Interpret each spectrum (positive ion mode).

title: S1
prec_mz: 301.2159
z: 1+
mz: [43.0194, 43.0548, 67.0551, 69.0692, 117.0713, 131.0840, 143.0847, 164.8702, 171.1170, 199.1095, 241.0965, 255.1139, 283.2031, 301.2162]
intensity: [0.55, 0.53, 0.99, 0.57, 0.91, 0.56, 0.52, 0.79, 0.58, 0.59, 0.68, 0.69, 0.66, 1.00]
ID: Composition C20H29O2+; not identified further. Eluted at 2478 s.

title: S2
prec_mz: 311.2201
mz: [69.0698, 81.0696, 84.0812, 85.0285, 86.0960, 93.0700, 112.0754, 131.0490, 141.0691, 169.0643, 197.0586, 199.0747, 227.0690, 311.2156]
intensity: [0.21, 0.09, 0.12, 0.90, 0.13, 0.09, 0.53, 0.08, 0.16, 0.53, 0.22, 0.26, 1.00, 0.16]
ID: Low-mass fragments fit 93.0700 C7H9+, 86.0960 C5H12N+, 85.0285 C4H5O2+, 84.0812 C5H10N+, 81.0696 C6H9+, 69.0698 C5H9+. Eluted at 2473 s.

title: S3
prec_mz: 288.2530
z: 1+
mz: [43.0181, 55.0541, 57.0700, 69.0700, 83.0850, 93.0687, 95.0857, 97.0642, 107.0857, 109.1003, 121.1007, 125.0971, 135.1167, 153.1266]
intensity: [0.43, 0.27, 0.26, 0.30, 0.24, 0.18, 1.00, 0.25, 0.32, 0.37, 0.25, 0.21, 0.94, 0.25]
ion: ["C2H3O+", "C4H7+", "C4H9+", "C5H9+", "C6H11+", "C7H9+", "C7H11+", "C6H9O+", "C8H11+", "C8H13+", "C9H13+", null, "C10H15+", "C10H17O+"]
ID: Likely formula C16H30O3 ([M+NH4]+, ion C16H34NO3+). Confidence 0.88. Eluted at 2470 s.
Structure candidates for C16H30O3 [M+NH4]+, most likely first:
  7-(2-hydroxyethoxy)-2,4,7,9-tetramethyldec-5-yn-4-ol, CC(C)CC(C)(O)C#CC(C)(CC(C)C)OCCO (0.18)
  something else (0.82)

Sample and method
Organism or sample type: Homo sapiens
Acquired on: 6545 Q-TOF LC/MS
Study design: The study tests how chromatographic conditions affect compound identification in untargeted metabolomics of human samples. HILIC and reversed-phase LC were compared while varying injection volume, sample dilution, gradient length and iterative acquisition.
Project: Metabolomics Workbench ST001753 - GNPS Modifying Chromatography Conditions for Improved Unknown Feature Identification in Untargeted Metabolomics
Tags: GNPS
